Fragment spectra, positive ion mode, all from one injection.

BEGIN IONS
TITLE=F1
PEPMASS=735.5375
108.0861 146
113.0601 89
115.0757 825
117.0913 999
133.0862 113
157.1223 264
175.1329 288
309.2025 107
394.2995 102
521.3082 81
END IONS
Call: Small ions: 133.0862 C6H13O3+, 117.0913 C6H13O2+, 115.0757 C6H11O2+, 113.0601 C6H9O2+. No confident formula. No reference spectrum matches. RT = 29.3 min

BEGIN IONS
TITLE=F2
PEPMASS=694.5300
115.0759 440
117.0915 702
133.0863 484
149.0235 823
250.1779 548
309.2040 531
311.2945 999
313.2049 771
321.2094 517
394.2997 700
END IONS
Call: Small ions: 133.0863 C6H13O3+, 117.0915 C6H13O2+, 115.0759 C6H11O2+. Possible markers: 133.0863 (polyethylene glycol unit). No confident formula. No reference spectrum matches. RT = 29.3 min

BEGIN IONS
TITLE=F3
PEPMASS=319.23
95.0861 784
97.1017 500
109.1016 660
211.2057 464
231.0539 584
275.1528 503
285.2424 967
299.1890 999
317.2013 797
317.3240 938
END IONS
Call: Small ions: 109.1016 C8H13+, 97.1017 C7H13+, 95.0861 C7H11+. No confident formula. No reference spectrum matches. RT = 29.4 min

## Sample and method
Source: Theonella swinhoei
Acquired on: Q Exactive
Preparation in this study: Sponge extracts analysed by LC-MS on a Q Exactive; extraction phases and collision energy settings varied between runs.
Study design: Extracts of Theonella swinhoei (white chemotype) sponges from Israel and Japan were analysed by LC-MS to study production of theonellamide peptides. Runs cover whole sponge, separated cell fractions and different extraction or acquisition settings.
Project: Theonella swinhoei (white chemotype)
Repository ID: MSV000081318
